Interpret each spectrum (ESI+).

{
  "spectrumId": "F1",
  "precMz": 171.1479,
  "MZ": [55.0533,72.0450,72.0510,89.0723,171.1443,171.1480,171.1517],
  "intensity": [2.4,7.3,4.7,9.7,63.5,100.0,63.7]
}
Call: Main product ions: 89.0723 C3H9N2O+, 72.0450 C3H6NO+, 55.0533 C4H7+. Ion formula probably C9H19N2O+. Estimated probability 0.59. RT = 4.2 min.
Ranked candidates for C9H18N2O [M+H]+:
3-Cyclohexyl-1,1-dimethylurea, CN(C)C(=O)NC1CCCCC1 (0.25)
1-Cyclohexyl-3-ethylurea, CCNC(=O)NC1CCCCC1 (0.04)
other (0.71)

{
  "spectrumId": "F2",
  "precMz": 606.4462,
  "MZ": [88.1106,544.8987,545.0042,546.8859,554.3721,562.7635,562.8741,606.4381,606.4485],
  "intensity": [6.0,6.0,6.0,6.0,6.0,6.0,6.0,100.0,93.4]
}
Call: Ion formula probably C32H65NO7P+. A better scan would help confirm this. RT = 6.0 min

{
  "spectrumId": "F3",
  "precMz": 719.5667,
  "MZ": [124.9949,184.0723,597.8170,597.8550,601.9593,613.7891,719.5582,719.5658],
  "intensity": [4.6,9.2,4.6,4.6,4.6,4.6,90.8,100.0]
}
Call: Ion formula probably C39H80N2O7P+. A better scan would help confirm this. RT = 6.9 min

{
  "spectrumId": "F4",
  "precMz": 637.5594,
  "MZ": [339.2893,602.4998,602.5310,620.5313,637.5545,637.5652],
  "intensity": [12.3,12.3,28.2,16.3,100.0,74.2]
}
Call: Reads as inorganic or metal-containing ion. Estimated probability 0.80. RT = 12.6 min

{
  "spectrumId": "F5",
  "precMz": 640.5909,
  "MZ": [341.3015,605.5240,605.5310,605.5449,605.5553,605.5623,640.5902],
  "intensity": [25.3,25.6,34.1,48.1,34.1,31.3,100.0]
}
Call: Losses from the precursor: H2O + NH3 to 605.5553. Ion formula probably C39H78NO5+. A better scan would help confirm this. RT = 14.4 min

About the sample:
Species: Homo sapiens
Preparation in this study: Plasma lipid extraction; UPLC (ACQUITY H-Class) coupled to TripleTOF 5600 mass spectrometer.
Sample: clinical group: cervical intraepithelial neoplasia grade 1; material: plasma
Project: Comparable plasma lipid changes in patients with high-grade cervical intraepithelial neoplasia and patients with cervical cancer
